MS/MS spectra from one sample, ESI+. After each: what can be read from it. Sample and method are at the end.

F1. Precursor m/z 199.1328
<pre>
71.050/50% [C4H7O+]
74.097/63%
93.070/44% [C7H9+]
95.049/95% [C6H7O+]
107.086/36% [C8H11+]
113.060/52% [C6H9O2+]
121.101/37%
123.080/32%
125.003/45%
128.951/100%
135.081/37% [C9H11O+]
135.945/30%
140.047/76%
146.961/70%
158.961/37%
163.112/41% [C11H15O+]
181.086/45%
181.122/65% [C11H17O2+]
</pre>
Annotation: Ion C11H19O3+, likely [M+H]+ of C11H18O3; structure open. Estimated probability 0.93. RT 2.1 min.

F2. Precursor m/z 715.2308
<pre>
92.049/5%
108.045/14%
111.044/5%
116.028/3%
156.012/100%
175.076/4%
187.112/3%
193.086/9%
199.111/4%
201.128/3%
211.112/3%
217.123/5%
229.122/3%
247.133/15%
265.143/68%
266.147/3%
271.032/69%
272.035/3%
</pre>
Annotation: Low-mass fragments fit 108.045 C6H6NO+, 92.049 C6H6N+. RT 2.1 min.

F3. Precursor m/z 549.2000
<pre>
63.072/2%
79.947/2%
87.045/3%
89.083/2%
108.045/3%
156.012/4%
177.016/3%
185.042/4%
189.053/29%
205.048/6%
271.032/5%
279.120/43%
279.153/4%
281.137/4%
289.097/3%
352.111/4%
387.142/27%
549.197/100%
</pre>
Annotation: Low-mass fragments fit 108.045 C6H6NO+, 87.045 C4H7O2+. RT 2.1 min.

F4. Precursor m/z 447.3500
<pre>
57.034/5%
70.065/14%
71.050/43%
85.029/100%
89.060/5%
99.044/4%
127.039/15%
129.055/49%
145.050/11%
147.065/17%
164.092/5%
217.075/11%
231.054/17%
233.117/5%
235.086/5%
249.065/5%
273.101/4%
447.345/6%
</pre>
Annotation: Low-mass fragments fit 89.060 C4H9O2+, 85.029 C4H5O2+, 71.050 C4H7O+, 70.065 C4H8N+, 57.034 C3H5O+. RT 2.3 min.

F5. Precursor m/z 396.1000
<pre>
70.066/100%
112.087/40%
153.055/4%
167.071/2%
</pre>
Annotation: Low-mass fragments fit 70.066 C4H8N+. Commonly read as 70.066 (proline immonium), though other structures fit. RT 2.4 min.

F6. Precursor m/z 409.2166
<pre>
71.049/2% [C4H7O+]
85.065/2% [C5H9O+]
95.049/3% [C6H7O+]
95.085/2% [C7H11+]
99.044/4% [C5H7O2+]
107.085/3% [C8H11+]
109.065/3% [C7H9O+]
123.043/2% [C7H7O2+]
123.080/3%
125.096/3%
127.075/2% [C7H11O2+]
149.096/2% [C10H13O+]
153.091/2% [C9H13O2+]
167.107/1% [C10H15O2+]
177.091/2% [C11H13O2+]
291.193/2% [C16H28NaO3+]
391.210/10% [C20H32NaO6+]
409.218/100% [precursor]
</pre>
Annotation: Ion C20H34NaO7+, likely [M+Na]+ of C20H34O7; structure open. Estimated probability 0.82. RT 2.8 min.

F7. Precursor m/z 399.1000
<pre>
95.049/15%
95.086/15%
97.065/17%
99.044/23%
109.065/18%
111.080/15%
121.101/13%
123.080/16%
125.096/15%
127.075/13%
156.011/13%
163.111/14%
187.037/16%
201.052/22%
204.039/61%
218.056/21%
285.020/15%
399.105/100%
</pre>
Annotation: Low-mass fragments fit 109.065 C7H9O+, 95.086 C7H11+. Candidate ion formulas, none certain: C12H23N4O7S2+ 0.11. RT 3.2 min.

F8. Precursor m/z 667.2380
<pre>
50.005/4%
53.903/4%
137.060/5% [C8H9O2+]
140.069/6%
184.074/20% [C9H12O4+•]
205.048/8% [C9H10NaO4+]
376.681/6%
425.120/7% [C21H22NaO8+]
440.144/71% [C22H25NaO8+•]
667.240/100% [precursor]
</pre>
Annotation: Ion formula probably C33H40NaO13+. Estimated probability 0.54. RT 3.4 min.
Candidates for C33H40O13 [M+Na]+, with the chance of each: COc1cc(C2OCC3C(c4cc(OC)c(OC(CO)C(O)c5ccc(OC)c(O)c5OC)c(OC)c4)OCC23)cc(OC)c1O: 22%; COc1cc(C(O)C(CO)Oc2c(OC)cc(C3OCC4C(c5cc(OC)c(O)c(OC)c5)OCC34)cc2OC)cc(OC)c1O: 10%; something else: 68%

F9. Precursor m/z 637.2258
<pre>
69.036/3%
79.917/3%
140.069/6%
184.073/7% [C9H12O4+•]
199.103/3%
209.154/3% [C13H21O2+]
291.852/4%
302.367/4%
347.708/3%
349.205/3%
425.121/6%
440.144/46% [C22H25NaO8+•]
441.148/5%
455.972/3%
485.560/4%
506.021/3%
637.227/100% [precursor]
</pre>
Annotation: [M+Na]+ of C32H38O12; a weak lead is COc1ccc(C(O)C(CO)Oc2c(OC)cc(C3OCC4C(c5cc(OC)c(O)c(OC)c5)OCC34)cc2OC)cc1O or something close to it. Likely class: Furanoid lignans. Estimated probability 0.50. RT 3.5 min.
Candidates for C32H38O12 [M+Na]+, with the chance of each: buddlenol C, COc1cc(C(O)C(CO)Oc2c(OC)cc(C3OCC4C(c5cc(OC)c(O)c(OC)c5)OCC34)cc2OC)ccc1O: 16%; COc1cc(C(O)C(CO)Oc2c(OC)cc(C3OC(c4cc(OC)c(O)c(OC)c4)C4COCC34)cc2OC)ccc1O: 13%; COc1cc(C2OCC3C(c4cc(OC)c(OC(CO)C(O)c5cccc(O)c5OC)c(OC)c4)OCC23)cc(OC)c1O: 12%; COc1cc(C(O)C(OC)Oc2c(OC)cc(C3OCC4C(c5cc(OC)c(O)c(OC)c5)OCC34)cc2OC)ccc1O: 10%; COc1ccc(C(O)C(CO)Oc2c(OC)cc(C3OCC4C(c5cc(OC)c(O)c(OC)c5)OCC34)cc2OC)cc1O: 8%; something else: 41%

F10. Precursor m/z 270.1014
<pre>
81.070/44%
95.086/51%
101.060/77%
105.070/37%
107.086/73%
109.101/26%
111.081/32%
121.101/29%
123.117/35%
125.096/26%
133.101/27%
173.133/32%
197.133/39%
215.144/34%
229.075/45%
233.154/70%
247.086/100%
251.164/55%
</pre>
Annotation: Low-mass fragments fit 123.117 C9H15+, 109.101 C8H13+, 107.086 C8H11+, 105.070 C8H9+, 95.086 C7H11+, 81.070 C6H9+. RT 3.5 min.

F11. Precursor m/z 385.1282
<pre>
59.050/13% [C3H7O+]
93.070/16% [C7H9+]
95.086/15% [C7H11+]
99.044/30% [C5H7O2+]
107.086/15% [C8H11+]
111.081/14% [C7H11O+]
123.081/14%
125.060/16% [C7H9O2+]
125.096/17%
153.055/33% [C8H9O3+]
167.107/15% [C10H15O2+]
183.101/16% [C10H15O3+]
267.159/22%
295.096/17% [C18H15O4+]
307.096/50% [C19H15O4+]
323.091/43% [C19H15O5+]
351.216/14%
385.129/100% [precursor]
</pre>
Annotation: Ion formula probably C21H21O7+. Estimated probability 0.77. RT 3.6 min.

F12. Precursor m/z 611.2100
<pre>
111.044/18% [C6H7O2+]
121.028/8% [C7H5O2+]
125.060/9% [C7H9O2+]
153.055/100% [C8H9O3+]
165.055/12% [C9H9O3+]
167.070/8% [C9H11O3+]
181.050/54% [C9H9O4+]
184.073/12% [C9H12O4+•]
207.066/8% [C11H11O4+]
208.073/14% [C11H12O4+•]
225.076/16% [C11H13O5+]
245.081/12% [C14H13O4+]
267.102/11% [C17H15O3+]
295.096/12% [C18H15O4+]
323.091/90% [C19H15O5+]
324.095/8%
355.118/83% [C20H19O6+]
367.117/10% [C21H19O6+]
</pre>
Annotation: Ion C32H35O12+, likely [M+H]+ of C32H34O12; structure open. Estimated probability 0.82. RT 3.7 min.
Candidates for C32H34O12 [M+H]+, with the chance of each: COc1cc(C(=O)C(CO)Oc2c(OC)cc(C3Oc4c(OC)cc(C=CC=O)cc4C3CO)cc2OC)cc(OC)c1O (in silico): 12%; something else: 88%

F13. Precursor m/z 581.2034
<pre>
111.044/15% [C6H7O2+]
121.029/12% [C7H5O2+]
125.060/11% [C7H9O2+]
151.039/46% [C8H7O3+]
153.055/100% [C8H9O3+]
245.081/15% [C14H13O4+]
249.091/5% [C17H13O2+]
252.077/7%
267.101/10% [C17H15O3+]
280.073/5%
295.095/15% [C18H15O4+]
323.091/87% [C19H15O5+]
324.095/8%
335.091/5% [C20H15O5+]
355.118/73% [C20H19O6+]
356.123/5%
367.119/9% [C21H19O6+]
465.282/6%
</pre>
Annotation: Ion formula probably C31H33O11+. Estimated probability 0.79. RT 3.7 min.

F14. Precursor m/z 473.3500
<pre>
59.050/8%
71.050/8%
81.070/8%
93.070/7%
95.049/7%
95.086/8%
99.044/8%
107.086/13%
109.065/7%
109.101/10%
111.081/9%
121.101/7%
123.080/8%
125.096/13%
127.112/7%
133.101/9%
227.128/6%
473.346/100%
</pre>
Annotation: Low-mass fragments fit 127.112 C8H15O+, 111.081 C7H11O+, 109.101 C8H13+, 109.065 C7H9O+, 107.086 C8H11+, 99.044 C5H7O2+, 95.086 C7H11+, 93.070 C7H9+, 81.070 C6H9+, 71.050 C4H7O+, 59.050 C3H7O+. RT 4.1 min.

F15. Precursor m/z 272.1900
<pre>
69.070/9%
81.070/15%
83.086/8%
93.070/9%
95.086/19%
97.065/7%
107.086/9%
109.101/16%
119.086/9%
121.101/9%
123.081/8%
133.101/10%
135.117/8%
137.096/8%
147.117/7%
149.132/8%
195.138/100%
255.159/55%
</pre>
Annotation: Low-mass fragments fit 149.132 C11H17+, 135.117 C10H15+, 109.101 C8H13+, 107.086 C8H11+, 95.086 C7H11+, 93.070 C7H9+, 83.086 C6H11+, 81.070 C6H9+, 69.070 C5H9+. RT 4.2 min.

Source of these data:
Organism or sample type: Homo sapiens
Mass spectrometer: Q Exactive
Study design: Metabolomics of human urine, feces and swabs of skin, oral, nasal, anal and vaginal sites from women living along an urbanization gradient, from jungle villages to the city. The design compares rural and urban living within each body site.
This injection: extract: ethanol-water (9:1); material: arm skin; clinical group: healthy; method: C18 positive ESI, Q Exactive
Data set: Amerindians UrbanizationGradient
